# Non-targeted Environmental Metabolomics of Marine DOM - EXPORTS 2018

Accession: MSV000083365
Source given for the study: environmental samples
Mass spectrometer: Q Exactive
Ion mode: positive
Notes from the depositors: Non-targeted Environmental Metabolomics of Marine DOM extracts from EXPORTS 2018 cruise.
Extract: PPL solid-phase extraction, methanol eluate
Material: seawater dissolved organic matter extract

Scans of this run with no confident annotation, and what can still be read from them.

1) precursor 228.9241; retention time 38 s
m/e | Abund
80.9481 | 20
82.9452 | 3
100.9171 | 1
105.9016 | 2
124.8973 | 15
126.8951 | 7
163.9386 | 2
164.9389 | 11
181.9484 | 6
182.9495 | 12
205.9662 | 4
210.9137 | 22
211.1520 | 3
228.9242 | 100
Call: Reads as inorganic or metal-containing ion.

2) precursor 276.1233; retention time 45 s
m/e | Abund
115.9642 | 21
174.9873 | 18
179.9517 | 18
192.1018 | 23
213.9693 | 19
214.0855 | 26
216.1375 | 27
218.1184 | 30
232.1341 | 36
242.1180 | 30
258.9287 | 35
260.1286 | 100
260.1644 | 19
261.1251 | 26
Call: Ion formula probably C15H18NO4+.

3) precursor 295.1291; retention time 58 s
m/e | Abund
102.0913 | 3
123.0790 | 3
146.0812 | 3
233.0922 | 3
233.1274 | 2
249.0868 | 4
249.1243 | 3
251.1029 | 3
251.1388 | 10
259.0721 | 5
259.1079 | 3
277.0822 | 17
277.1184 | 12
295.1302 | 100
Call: Composition C14H19N2O5+; not identified further.
Peak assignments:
  102.0913 C5H12NO+
  146.0812 C6H12NO3+
  233.0922 C12H13N2O3+ (C2H6O2 lost)
  249.0868 C12H13N2O4+ (C2H6O lost)
  249.1243 C13H17N2O3+ (CH2O2 lost)
  251.1029 C12H15N2O4+ (C2H4O lost)
  251.1388 C13H19N2O3+ (CO2 lost)
  259.1079 C14H15N2O3+ (2 H2O lost)
  277.1184 C14H17N2O4+ (H2O lost)
  295.1302 C14H19N2O5+ (precursor)

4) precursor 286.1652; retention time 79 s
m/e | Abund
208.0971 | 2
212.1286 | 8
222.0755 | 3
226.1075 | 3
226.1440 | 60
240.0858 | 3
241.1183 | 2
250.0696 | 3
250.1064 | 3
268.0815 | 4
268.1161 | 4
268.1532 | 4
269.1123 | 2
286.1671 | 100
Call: Mass differences fit C2H4O2 to 226.1440. Ranked ion formulas (unconfirmed): C14H24NO5+, score 0.84. The first would be C14H23NO5 as [M+H]+. Assuming C14H24NO5+: main product ions: 226.1440 C12H20NO3+, 226.1075 C11H16NO4+, 212.1286 C11H18NO3+.

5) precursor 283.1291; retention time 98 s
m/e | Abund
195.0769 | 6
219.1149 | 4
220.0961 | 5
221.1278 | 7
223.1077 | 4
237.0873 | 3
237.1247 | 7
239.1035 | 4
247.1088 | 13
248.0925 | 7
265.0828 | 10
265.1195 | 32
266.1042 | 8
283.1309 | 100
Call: Mass differences fit H2O to 265.1195, H2O + NH3 to 248.0925, 2 H2O to 247.1088, CH2O2 to 237.1247.

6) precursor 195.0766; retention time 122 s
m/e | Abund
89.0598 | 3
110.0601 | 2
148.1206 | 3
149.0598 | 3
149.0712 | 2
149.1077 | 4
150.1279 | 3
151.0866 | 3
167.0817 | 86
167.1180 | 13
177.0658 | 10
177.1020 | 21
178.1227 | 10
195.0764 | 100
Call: Ion formula probably C9H11N2O3+.
Peak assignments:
  167.0817 C8H11N2O2+ (CO lost)
  177.0658 C9H9N2O2+ (H2O lost)
  195.0764 C9H11N2O3+ (precursor)

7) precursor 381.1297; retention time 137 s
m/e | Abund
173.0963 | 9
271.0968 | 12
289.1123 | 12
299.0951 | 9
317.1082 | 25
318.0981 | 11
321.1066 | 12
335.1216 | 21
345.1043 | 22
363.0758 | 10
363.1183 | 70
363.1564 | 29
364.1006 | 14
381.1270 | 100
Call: Mass differences fit H2O to 363.1183.

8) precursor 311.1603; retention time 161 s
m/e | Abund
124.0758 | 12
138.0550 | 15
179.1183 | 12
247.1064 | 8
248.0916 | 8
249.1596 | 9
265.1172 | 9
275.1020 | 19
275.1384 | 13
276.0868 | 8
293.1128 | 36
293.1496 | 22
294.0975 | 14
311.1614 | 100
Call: Composition C15H23N2O5+; not identified further. Another ion of the same compound would help confirm this.
Peak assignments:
  124.0758 C7H10NO+
  138.0550 C7H8NO2+
  179.1183 C10H15N2O+
  248.0916 C13H14NO4+ (C2H9NO lost)
  249.1596 C14H21N2O2+ (CH2O3 lost)
  275.1384 C15H19N2O3+ (2 H2O lost)
  293.1496 C15H21N2O4+ (H2O lost)
  311.1614 C15H23N2O5+ (precursor)

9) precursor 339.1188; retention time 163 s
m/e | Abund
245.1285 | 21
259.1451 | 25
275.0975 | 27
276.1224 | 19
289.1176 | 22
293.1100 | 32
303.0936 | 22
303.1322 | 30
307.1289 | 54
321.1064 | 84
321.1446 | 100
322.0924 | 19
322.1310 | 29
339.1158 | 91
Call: Mass differences fit NH3 to 322.0924.

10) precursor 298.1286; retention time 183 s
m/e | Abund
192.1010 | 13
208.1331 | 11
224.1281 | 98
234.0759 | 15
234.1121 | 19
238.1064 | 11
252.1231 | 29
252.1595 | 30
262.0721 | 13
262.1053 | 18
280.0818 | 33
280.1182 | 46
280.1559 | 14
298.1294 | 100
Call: Ion C14H20NO6+, likely [M+H]+ of C14H19NO6; structure open.
Peak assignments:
  192.1010 C11H14NO2+
  208.1331 C12H18NO2+ (C2H2O4 lost)
  224.1281 C12H18NO3+ (C2H2O3 lost)
  234.0759 C12H12NO4+ (C2H8O2 lost)
  234.1121 C13H16NO3+ (CH2O2 + H2O lost)
  252.1231 C13H18NO4+ (CH2O2 lost)
  280.1182 C14H18NO5+ (H2O lost)
  298.1294 C14H20NO6+ (precursor)

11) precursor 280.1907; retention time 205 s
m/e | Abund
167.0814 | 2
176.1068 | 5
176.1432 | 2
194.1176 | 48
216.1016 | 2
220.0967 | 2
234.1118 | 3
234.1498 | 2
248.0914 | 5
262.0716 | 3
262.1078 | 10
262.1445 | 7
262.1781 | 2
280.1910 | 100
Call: Ion formula probably C16H26NO3+.
Peak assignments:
  176.1068 C11H14NO+
  176.1432 C12H18N+
  194.1176 C11H16NO2+ (C5H10O lost)
  234.1498 C14H20NO2+ (C2H6O lost)
  280.1910 C16H26NO3+ (precursor)

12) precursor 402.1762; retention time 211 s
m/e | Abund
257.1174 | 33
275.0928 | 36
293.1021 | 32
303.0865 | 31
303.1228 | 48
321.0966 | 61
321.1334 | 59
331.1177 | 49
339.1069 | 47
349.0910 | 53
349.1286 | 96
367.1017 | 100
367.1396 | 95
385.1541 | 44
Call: Ion C18H28NO9+, likely [M+NH4]+ of C18H24O9; structure open.
Peak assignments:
  257.1174 C16H17O3+
  293.1021 C15H17O6+
  303.0865 C16H15O6+ (C2H13NO3 lost)
  303.1228 C17H19O5+ (CH9NO4 lost)
  321.0966 C16H17O7+ (C2H11NO2 lost)
  321.1334 C17H21O6+ (CH7NO3 lost)
  331.1177 C18H19O6+ (H9NO3 lost)
  339.1069 C16H19O8+ (C2H9NO lost)
  349.1286 C18H21O7+ (2 H2O + NH3 lost)
  367.1396 C18H23O8+ (H2O + NH3 lost)

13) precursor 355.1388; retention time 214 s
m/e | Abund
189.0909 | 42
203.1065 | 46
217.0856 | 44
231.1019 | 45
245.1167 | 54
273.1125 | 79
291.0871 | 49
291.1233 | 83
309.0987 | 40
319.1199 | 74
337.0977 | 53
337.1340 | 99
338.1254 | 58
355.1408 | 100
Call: Ion C17H23O8+, likely [M+H]+ of C17H22O8; structure open.
Peak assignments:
  189.0909 C12H13O2+
  203.1065 C13H15O2+
  217.0856 C13H13O3+
  231.1019 C14H15O3+
  245.1167 C15H17O3+
  273.1125 C16H17O4+ (CH6O4 lost)
  291.0871 C15H15O6+ (C2H8O2 lost)
  291.1233 C16H19O5+ (CH2O2 + H2O lost)
  355.1408 C17H23O8+ (precursor)

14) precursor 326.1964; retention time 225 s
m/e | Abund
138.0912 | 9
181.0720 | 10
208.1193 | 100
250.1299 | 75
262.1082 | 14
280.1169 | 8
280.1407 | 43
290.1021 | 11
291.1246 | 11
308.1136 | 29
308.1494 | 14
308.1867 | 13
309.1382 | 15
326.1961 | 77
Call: Ion formula probably C17H28NO5+. Another ion of the same compound would help confirm this.

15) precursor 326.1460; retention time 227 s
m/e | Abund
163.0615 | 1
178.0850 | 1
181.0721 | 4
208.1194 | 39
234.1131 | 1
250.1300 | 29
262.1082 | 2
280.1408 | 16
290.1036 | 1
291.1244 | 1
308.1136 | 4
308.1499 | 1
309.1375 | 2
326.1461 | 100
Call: Mass differences fit CH2O2 to 280.1408.

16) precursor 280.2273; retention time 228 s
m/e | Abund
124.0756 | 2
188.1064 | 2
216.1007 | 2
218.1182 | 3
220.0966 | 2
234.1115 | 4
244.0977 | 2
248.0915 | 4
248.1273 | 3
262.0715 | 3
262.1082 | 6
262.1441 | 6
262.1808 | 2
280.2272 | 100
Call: Ion formula probably C17H30NO2+. The call may need more than this one scan.

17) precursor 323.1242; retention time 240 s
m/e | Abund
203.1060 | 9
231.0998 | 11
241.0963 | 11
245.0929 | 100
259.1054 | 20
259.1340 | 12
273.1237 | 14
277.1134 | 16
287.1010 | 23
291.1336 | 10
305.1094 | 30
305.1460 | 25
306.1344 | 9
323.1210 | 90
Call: Not annotated.

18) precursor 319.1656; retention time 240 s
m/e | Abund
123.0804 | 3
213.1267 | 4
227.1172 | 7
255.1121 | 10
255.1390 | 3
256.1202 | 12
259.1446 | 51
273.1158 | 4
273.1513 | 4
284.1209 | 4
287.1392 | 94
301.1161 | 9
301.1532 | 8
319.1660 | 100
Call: Ion C17H23N2O4+, likely [M+H]+ of C17H22N2O4; structure open.
Peak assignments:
  213.1267 C15H17O+
  227.1172 C14H15N2O+ (C3H8O3 lost)
  255.1121 C15H15N2O2+ (C2H8O2 lost)
  256.1202 C15H16N2O2+•
  259.1446 C15H19N2O2+ (C2H4O2 lost)
  287.1392 C16H19N2O3+ (CH4O lost)
  319.1660 C17H23N2O4+ (precursor)

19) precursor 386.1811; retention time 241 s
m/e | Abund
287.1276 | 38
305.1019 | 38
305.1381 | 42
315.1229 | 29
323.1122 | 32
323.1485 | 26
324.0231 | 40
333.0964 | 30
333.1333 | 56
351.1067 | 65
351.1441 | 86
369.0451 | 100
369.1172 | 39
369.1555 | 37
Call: Ion C18H28NO8+, likely [M+NH4]+ of C18H24O8; structure open.
Peak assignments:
  287.1276 C17H19O4+ (CH9NO4 lost)
  305.1019 C16H17O6+ (C2H11NO2 lost)
  305.1381 C17H21O5+ (CH7NO3 lost)
  315.1229 C18H19O5+ (H9NO3 lost)
  323.1122 C16H19O7+ (C2H9NO lost)
  323.1485 C17H23O6+ (CH5NO2 lost)
  333.1333 C18H21O6+ (2 H2O + NH3 lost)
  351.1441 C18H23O7+ (H2O + NH3 lost)
  369.1555 C18H25O8+ (NH3 lost)

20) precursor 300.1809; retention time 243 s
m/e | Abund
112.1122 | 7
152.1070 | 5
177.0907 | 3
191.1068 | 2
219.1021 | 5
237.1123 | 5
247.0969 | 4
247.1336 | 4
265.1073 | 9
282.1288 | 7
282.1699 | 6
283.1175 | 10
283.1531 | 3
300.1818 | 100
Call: Composition C15H26NO5+; not identified further.
Peak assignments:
  152.1070 C9H14NO+
  191.1068 C12H15O2+
  219.1021 C13H15O3+ (C2H11NO2 lost)
  237.1123 C13H17O4+ (C2H9NO lost)
  247.1336 C15H19O3+ (2 H2O + NH3 lost)
  282.1699 C15H24NO4+ (H2O lost)
  283.1531 C15H23O5+ (NH3 lost)
  300.1818 C15H26NO5+ (precursor)

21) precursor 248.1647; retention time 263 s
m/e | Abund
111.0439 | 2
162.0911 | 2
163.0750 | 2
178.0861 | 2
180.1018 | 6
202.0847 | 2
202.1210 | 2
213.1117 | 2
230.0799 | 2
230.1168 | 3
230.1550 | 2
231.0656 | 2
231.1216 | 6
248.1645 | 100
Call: Ion formula probably C15H22NO2+.

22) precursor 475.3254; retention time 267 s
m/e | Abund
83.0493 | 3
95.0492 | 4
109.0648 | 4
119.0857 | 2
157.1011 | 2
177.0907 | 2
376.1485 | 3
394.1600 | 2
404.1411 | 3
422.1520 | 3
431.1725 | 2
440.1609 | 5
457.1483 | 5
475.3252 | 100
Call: Composition C24H44N4NaO4+; not identified further. Likely class: Lactams. Another ion of the same compound would help confirm this.
Peak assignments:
  83.0493 C5H7O+
  95.0492 C6H7O+
  109.0648 C7H9O+
  119.0857 C9H11+
  157.1011 C12H13+
  177.0907 C11H13O2+
  475.3252 C24H44N4NaO4+ (precursor)

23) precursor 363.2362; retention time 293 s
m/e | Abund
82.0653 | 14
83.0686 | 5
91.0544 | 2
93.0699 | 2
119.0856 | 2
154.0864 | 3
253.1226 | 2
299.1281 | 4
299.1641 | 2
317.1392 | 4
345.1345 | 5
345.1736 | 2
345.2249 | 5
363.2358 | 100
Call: Ion formula probably C18H35O7+. The call may need more than this one scan.

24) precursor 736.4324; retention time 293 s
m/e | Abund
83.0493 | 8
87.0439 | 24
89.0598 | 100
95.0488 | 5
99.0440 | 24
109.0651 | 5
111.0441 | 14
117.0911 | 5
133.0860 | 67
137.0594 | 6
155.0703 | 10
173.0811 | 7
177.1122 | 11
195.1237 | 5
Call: Ion C32H66NO17+, likely [M+NH4]+ of C32H62O17; structure open.
Candidates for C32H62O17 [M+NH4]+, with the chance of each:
  OCCOCCOCCOCCOCCOCCOCCOC1COC2C(OCCOCCOCCOCCOCCOCCO)COC12 (in silico), p=12%
  other, p=88%
Peak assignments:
  83.0493 C5H7O+
  87.0439 C4H7O2+
  89.0598 C4H9O2+
  95.0488 C6H7O+
  99.0440 C5H7O2+
  109.0651 C7H9O+
  111.0441 C6H7O2+
  117.0911 C6H13O2+
  133.0860 C6H13O3+
  137.0594 C8H9O2+
  155.0703 C8H11O3+
  173.0811 C8H13O4+
  177.1122 C8H17O4+
  195.1237 C8H19O5+

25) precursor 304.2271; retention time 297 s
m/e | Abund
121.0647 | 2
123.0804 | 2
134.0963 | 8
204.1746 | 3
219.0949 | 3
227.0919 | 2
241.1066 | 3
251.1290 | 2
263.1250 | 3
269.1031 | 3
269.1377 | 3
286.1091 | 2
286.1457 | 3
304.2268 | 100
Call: Ion formula probably C19H30NO2+.

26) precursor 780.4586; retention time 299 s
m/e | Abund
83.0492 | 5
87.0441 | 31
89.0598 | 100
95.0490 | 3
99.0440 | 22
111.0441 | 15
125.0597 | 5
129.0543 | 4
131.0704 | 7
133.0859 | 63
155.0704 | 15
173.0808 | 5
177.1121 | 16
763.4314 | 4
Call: Small ions: 155.0704 C8H11O3+, 133.0859 C6H13O3+, 131.0704 C6H11O3+, 125.0597 C7H9O2+, 111.0441 C6H7O2+, 99.0440 C5H7O2+, 89.0598 C4H9O2+, 87.0441 C4H7O2+, 83.0492 C5H7O+. Possible markers: 133.0859 (polyethylene glycol unit), 89.0598 (polyethylene glycol unit).

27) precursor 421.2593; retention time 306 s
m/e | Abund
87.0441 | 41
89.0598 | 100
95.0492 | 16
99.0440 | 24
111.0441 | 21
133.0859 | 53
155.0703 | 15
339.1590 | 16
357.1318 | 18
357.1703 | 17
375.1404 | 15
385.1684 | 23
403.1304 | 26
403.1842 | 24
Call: Ion formula probably C24H37O6+.
Peak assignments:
  87.0441 C4H7O2+
  95.0492 C6H7O+
  99.0440 C5H7O2+
  111.0441 C6H7O2+
  155.0703 C8H11O3+

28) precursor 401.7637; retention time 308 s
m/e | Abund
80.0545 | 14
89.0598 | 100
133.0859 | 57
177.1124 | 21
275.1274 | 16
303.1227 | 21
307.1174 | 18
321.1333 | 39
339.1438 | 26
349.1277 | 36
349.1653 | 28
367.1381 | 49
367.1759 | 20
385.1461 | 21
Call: Small ions: 133.0859 C6H13O3+, 89.0598 C4H9O2+. Possible markers: 133.0859 (polyethylene glycol unit), 89.0598 (polyethylene glycol unit).

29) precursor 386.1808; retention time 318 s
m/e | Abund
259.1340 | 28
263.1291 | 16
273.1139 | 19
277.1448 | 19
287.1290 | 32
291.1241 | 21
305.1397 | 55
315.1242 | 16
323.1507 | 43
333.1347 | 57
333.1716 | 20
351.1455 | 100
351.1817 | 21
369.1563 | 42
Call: Ion C18H28NO8+, likely [M+NH4]+ of C18H24O8; structure open.
